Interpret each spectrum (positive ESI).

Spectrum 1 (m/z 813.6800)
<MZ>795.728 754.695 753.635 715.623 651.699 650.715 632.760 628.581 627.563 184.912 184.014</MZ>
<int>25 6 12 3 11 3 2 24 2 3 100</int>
C47H94N2O6P+; most likely C47H93N2O6P as [M+H]+. No structure assigned. Likely class: Sphingolipids. A better scan would help confirm this. Observed at 56.5 min.
Annotated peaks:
- 184.014 C7H7NO3P+
- 651.699 C44H91O2+ (C3H3N2O4P lost)

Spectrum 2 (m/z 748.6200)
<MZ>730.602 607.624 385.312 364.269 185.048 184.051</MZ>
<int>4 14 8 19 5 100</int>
Best ion formula, uncertain: C42H87NO7P+. A better scan would help confirm this. Observed at 56.7 min.

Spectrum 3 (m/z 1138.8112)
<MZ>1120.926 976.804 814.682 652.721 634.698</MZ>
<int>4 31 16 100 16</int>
Best ion formula, uncertain: C60H116NO18+. A better scan would help confirm this. Observed at 56.7 min.

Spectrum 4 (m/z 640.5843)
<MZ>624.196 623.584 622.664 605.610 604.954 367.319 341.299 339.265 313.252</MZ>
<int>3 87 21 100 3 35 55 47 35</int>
Best ion formula, uncertain: C39H78NO5+. A better scan would help confirm this. Observed at 56.8 min.
Annotated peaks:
- 313.252 C22H33O+
- 339.265 C24H35O+
- 367.319 C23H43O3+

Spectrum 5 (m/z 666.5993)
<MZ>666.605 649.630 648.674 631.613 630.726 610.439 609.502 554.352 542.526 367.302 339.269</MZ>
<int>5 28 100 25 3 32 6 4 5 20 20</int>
Best ion formula, uncertain: C41H80NO5+. Much of the strong signal is not assigned to this ion. Observed at 56.9 min.

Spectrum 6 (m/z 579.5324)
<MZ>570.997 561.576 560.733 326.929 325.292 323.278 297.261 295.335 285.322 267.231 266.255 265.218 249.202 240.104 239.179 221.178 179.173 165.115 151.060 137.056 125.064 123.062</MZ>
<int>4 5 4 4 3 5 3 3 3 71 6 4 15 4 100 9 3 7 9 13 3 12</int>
Best ion formula, uncertain: C37H71O4+. Observed at 57.1 min.
Annotated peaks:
- 239.179 C18H23+
- 267.231 C17H31O2+

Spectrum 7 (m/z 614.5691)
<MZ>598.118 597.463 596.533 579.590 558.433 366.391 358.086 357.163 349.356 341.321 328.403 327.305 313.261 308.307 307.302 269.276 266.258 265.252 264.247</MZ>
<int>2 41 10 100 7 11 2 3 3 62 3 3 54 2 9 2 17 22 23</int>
Best ion formula, uncertain: C37H76NO5+. A better scan would help confirm this. Observed at 57.2 min.

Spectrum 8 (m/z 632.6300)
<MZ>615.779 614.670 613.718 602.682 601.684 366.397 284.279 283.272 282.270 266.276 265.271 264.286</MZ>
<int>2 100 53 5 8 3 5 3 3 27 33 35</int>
Ion formula C42H82NO2+; adduct and structure open. A better scan would help confirm this. Much of the strong signal is not assigned to this ion. Observed at 57.3 min.

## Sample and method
Sample origin: Homo sapiens
Instrument: LTQ Orbitrap Velos
Preparation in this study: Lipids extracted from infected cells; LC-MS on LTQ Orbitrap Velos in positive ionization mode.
Treatment: icSARS-CoV infection
Method: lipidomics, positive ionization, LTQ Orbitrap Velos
Dose: MOI 5
Material: cells
Time: 72 h post-infection
Strain: 2B4
Project: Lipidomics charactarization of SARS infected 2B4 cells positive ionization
